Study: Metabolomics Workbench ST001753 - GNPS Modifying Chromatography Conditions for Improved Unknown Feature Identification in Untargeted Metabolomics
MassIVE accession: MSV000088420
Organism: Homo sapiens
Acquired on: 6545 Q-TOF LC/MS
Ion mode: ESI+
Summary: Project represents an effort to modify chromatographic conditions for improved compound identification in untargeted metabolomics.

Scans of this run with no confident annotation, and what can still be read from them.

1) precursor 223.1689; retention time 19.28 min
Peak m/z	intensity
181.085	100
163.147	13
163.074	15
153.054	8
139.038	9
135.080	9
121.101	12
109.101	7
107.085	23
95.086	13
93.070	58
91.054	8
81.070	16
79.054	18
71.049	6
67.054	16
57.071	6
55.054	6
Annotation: The ion is C14H23O2+. Estimated probability 0.99.
Peak formulas, by exact mass: 55.054: C4H7+ loss of C10H16O2 | 57.071: C4H9+ loss of C10H14O2 | 67.054: C5H7+ loss of C9H16O2 | 71.049: C4H7O+ loss of C10H16O | 79.054: C6H7+ loss of C8H16O2 | 81.070: C6H9+ loss of C8H14O2 | 91.054: C7H7+ loss of C7H16O2 | 93.070: C7H9+ loss of C7H14O2 | 95.086: C7H11+ loss of C7H12O2 | 107.085: C8H11+ loss of C6H12O2 | 109.101: C8H13+ loss of C6H10O2 | 121.101: C9H13+ loss of C5H10O2 | 135.080: C9H11O+ loss of C5H12O

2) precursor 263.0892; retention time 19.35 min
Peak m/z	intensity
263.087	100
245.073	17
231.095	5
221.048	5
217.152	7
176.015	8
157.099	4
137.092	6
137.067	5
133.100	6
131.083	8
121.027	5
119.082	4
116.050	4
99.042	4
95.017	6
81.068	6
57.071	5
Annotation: Best ion formula, uncertain: C12H16NaO5+.

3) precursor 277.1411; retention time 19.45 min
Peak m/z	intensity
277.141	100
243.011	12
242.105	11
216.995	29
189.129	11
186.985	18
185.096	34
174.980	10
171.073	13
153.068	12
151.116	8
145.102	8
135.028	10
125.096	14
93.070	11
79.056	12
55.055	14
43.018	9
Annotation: The ion is C14H22NaO4+. This ion alone may not settle the call.

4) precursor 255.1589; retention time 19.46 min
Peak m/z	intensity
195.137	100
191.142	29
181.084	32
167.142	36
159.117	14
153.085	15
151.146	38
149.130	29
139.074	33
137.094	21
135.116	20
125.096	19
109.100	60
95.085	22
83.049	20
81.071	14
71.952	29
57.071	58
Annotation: C14H23O4+; most likely C14H22O4 as [M+H]+. No structure assigned. Estimated probability 0.83.
Peak formulas, by exact mass: 57.071: C4H9+ loss of C10H14O4 | 81.071: C6H9+ loss of C8H14O4 | 83.049: C5H7O+ loss of C9H16O3 | 95.085: C7H11+ loss of C7H12O4 | 109.100: C8H13+ loss of C6H10O4 | 125.096: C8H13O+ loss of C6H10O3 | 135.116: C10H15+ loss of C4H8O4 | 139.074: C8H11O2+ loss of C6H12O2 | 159.117: C12H15+ loss of C2H8O4 | 167.142: C11H19O+ loss of C3H4O3 | 181.084: C10H13O3+ loss of C4H10O | 191.142: C13H19O+ loss of CH2O2 + H2O | 195.137: C12H19O2+ loss of C2H4O2

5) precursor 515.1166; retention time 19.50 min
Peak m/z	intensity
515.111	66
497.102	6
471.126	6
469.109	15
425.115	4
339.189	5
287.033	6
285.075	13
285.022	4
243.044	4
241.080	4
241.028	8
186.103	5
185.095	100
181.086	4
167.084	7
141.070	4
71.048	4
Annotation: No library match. Candidate ion formulas, none certain: C21H27N2O9S2+, score 0.12. Precursor loses CH2O2 to 469.109.

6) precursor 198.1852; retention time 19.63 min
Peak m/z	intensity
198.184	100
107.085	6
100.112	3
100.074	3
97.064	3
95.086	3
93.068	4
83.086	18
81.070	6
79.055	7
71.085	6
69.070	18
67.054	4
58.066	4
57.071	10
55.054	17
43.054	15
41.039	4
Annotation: [M+H]+ of C12H23NO, probably Azacyclotridecan-2-one, O=C1CCCCCCCCCCCN1. Estimated probability 0.73.
Peak formulas, by exact mass: 41.039: C3H5+ loss of C9H19NO | 43.054: C3H7+ loss of C9H17NO | 55.054: C4H7+ loss of C8H17NO | 58.066: C3H8N+ loss of C9H16O | 67.054: C5H7+ loss of C7H17NO | 69.070: C5H9+ loss of C7H15NO | 71.085: C5H11+ loss of C7H13NO | 79.055: C6H7+ loss of C6H17NO | 81.070: C6H9+ loss of C6H15NO | 83.086: C6H11+ loss of C6H13NO | 95.086: C7H11+ loss of C5H13NO | 97.064: C6H9O+ loss of C6H15N | 100.112: C6H14N+ loss of C6H10O | 107.085: C8H11+ loss of C4H13NO | 198.184: C12H24NO+ (precursor)
Possible structures for C12H23NO [M+H]+ (probability): Azacyclotridecan-2-one, O=C1CCCCCCCCCCCN1: 0.73 | other: 0.27

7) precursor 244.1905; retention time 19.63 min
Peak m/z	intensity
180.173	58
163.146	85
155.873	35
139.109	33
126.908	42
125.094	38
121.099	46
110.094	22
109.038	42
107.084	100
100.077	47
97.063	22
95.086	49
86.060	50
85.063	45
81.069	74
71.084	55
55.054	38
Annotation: The ion is C13H26NO3+. This ion alone may not settle the call. Some main peaks are unassigned, so the spectrum may be mixed.

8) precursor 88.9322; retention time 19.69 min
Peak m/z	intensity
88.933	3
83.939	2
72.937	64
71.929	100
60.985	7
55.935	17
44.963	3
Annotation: Likely inorganic or metal-containing ion. Estimated probability 0.80.

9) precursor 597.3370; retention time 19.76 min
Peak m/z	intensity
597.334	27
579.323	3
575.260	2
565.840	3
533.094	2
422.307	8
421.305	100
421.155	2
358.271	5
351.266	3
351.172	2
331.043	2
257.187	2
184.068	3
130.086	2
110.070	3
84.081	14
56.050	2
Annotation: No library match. No formula scored well. Precursor loses C6H8O6 to 421.305. Small ions: 84.081 C5H10N+.

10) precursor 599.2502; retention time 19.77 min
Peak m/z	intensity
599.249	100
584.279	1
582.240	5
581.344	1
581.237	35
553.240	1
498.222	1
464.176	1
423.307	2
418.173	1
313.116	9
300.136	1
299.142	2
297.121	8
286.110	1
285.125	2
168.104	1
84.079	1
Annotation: C33H35N4O7+; most likely C33H34N4O7 as [M+H]+. No structure assigned. Estimated probability 0.88.
Peak formulas, by exact mass: 297.121: C17H17N2O3+ | 299.142: C22H19O+ | 313.116: C17H17N2O4+ | 581.237: C33H33N4O6+ loss of H2O | 599.249: C33H35N4O7+ (precursor)

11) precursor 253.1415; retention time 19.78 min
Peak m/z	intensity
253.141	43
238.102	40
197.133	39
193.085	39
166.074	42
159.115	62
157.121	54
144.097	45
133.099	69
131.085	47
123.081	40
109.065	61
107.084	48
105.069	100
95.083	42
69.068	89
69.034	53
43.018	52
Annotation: Best ion formula, uncertain: C12H22NaO4+. A better scan would help confirm this. Estimated probability 0.71.
Peak formulas, by exact mass: 43.018: C2H3O+ | 69.034: C4H5O+ loss of C8H17NaO3 | 105.069: C8H9+ loss of C4H13NaO4 | 107.084: C8H11+ loss of C4H11NaO4 | 109.065: C7H9O+ loss of C5H13NaO3 | 123.081: C8H11O+ loss of C4H11NaO3 | 131.085: C10H11+ loss of C2H11NaO4 | 253.141: C12H22NaO4+ (precursor)
Possible structures for C12H22O4 [M+Na]+ (probability): Dodecanedioic acid, O=C(O)CCCCCCCCCCC(=O)O: 0.18 | other: 0.82

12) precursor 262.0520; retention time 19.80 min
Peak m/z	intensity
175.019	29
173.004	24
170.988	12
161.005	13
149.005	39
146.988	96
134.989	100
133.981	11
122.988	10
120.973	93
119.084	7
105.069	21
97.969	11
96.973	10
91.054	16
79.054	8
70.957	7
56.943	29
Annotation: Probably not a sample metabolite as such: iron adduct ion, FeC12H16NO2+. Estimated probability 0.82.

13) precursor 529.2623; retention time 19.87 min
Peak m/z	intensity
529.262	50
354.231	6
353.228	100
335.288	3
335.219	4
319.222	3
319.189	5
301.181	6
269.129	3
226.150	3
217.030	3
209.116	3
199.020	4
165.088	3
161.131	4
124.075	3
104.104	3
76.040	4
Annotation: Best ion formula, uncertain: C24H42NaO11+. Estimated probability 0.69.
Peak formulas, by exact mass: 319.189: C17H28NaO4+ | 353.228: C18H34NaO5+ loss of C6H8O6 | 529.262: C24H42NaO11+ (precursor)

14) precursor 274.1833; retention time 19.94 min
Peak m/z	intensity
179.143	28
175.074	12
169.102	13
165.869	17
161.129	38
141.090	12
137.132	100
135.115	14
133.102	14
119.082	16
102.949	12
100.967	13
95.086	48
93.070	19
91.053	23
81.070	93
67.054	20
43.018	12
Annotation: Best ion formula, uncertain: C14H28NO2S+. A better scan would help confirm this. Estimated probability 0.69.
Peak formulas, by exact mass: 43.018: C2H3O+ | 67.054: C5H7+ | 81.070: C6H9+ loss of C8H19NO2S | 91.053: C7H7+ loss of C7H21NO2S | 93.070: C7H9+ loss of C7H19NO2S | 95.086: C7H11+ loss of C7H17NO2S | 133.102: C10H13+ loss of C4H15NO2S | 137.132: C10H17+ loss of C4H11NO2S | 141.090: C8H13O2+ loss of C6H15NS | 179.143: C12H19O+ loss of C2H9NOS

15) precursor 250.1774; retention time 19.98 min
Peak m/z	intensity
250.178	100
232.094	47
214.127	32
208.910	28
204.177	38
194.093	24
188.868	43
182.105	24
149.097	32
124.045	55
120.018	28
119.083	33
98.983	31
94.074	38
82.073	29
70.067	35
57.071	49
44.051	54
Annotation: The ion is C13H25NNaO2+. This ion alone may not settle the call. Some main peaks are unassigned, so the spectrum may be mixed.

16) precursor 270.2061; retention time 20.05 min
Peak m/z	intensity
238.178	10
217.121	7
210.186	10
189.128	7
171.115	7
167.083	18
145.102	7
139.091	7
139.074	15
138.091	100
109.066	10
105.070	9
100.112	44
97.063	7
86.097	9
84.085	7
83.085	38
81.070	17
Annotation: C15H28NO3+; most likely C15H27NO3 as [M+H]+. No structure assigned. Estimated probability 0.70.
Peak formulas, by exact mass: 81.070: C6H9+ loss of C9H19NO3 | 83.085: C6H11+ loss of C9H17NO3 | 86.097: C5H12N+ loss of C10H16O3 | 100.112: C6H14N+ loss of C9H14O3 | 105.070: C8H9+ loss of C7H19NO3 | 138.091: C8H12NO+ loss of C7H16O2 | 139.074: C8H11O2+ loss of C7H17NO | 145.102: C11H13+ loss of C4H15NO3 | 171.115: C13H15+ loss of C2H13NO3 | 210.186: C13H24NO+ loss of C2H4O2 | 238.178: C14H24NO2+ loss of CH4O

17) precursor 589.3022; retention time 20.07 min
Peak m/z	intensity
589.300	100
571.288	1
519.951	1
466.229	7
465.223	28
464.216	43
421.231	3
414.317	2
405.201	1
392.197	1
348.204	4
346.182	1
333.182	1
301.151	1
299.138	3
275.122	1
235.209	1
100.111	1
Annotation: C33H41N4O6+; most likely C33H40N4O6 as [M+H]+. No structure assigned. Estimated probability 0.83.
Peak formulas, by exact mass: 299.138: C17H19N2O3+ | 421.231: C22H33N2O6+ loss of C11H8N2 | 464.216: C26H30N3O5+ loss of C7H11NO | 465.223: C26H31N3O5+• | 589.300: C33H41N4O6+ (precursor)
Possible structures for C33H40N4O6 [M+H]+ (probability): CC=C1C(=CC2=NC(=Cc3[nH]c(CC4NC(=O)C(CC)=C4C)c(C)c3CCC(=O)O)C(CCC(=O)O)=C2C)NC(=O)C1C (in silico): 0.13 | other: 0.87

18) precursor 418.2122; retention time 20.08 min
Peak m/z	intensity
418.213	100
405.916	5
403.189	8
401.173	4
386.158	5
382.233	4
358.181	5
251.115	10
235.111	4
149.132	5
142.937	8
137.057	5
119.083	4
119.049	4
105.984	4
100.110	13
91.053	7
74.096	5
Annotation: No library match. No formula scored well. Precursor loses HCl to 382.233. Small ions: 149.132 C11H17+, 74.096 C4H12N+.

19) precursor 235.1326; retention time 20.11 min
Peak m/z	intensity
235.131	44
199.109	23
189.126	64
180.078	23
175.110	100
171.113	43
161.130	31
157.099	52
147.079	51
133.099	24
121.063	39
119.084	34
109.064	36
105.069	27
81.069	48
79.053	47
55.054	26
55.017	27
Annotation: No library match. No formula scored well. Precursor loses CH2O2 to 189.126. Small ions: 81.069 C6H9+, 55.054 C4H7+, 55.017 C3H3O+.

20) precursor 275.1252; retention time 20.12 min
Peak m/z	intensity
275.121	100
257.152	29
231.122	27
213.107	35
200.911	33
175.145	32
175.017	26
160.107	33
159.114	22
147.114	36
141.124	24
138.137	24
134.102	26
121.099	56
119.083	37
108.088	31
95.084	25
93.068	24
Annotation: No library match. No formula scored well. Small ions: 160.107 C6H14N3O2+.

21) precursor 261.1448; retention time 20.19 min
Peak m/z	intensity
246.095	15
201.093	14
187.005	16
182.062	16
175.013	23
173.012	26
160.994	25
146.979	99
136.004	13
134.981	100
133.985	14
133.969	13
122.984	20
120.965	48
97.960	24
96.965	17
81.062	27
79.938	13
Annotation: Best ion formula, uncertain: C11H21N2O5+. A better scan would help confirm this. Some main peaks are unassigned, so the spectrum may be mixed.

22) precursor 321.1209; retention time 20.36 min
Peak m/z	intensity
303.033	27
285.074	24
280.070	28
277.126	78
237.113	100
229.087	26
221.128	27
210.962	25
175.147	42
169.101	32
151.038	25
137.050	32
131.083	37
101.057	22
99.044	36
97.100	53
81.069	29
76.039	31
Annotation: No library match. No formula scored well. Small ions: 169.101 C13H13+, 81.069 C6H9+, 76.039 C2H6NO2+.

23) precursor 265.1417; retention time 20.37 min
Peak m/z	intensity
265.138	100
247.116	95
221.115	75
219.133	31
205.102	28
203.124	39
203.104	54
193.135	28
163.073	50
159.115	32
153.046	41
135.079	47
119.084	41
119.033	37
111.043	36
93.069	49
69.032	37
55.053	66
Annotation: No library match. No formula scored well. Precursor loses C6H10O4 to 119.084. Small ions: 55.053 C4H7+.

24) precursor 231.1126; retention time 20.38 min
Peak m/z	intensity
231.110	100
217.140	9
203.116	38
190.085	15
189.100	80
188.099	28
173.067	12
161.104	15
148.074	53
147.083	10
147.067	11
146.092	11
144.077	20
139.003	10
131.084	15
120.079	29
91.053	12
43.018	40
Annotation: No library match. No formula scored well. Small ions: 43.018 C2H3O+.

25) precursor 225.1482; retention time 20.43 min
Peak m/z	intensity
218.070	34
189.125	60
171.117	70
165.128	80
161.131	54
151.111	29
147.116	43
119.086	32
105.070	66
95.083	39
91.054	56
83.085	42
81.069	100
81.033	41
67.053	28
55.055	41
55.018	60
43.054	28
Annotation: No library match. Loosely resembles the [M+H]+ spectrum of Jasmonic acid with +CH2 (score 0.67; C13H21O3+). Candidate ion formulas, none certain: C13H21O3+, score 0.87. Under C13H21O3+: assigned ions: 171.117 C13H15+, 165.128 C11H17O+, 161.131 C12H17+, 151.111 C10H15O+, 147.116 C11H15+, 119.086 C9H11+, 105.070 C8H9+, 91.054 C7H7+, 83.085 C6H11+, 81.069 C6H9+, 81.033 C5H5O+, 67.053 C5H7+, 55.055 C4H7+, 55.018 C3H3O+, 43.054 C3H7+. Precursor loses 3 H2O to 171.117, C2H4O2 to 165.128, CH2O2 + H2O to 161.131.
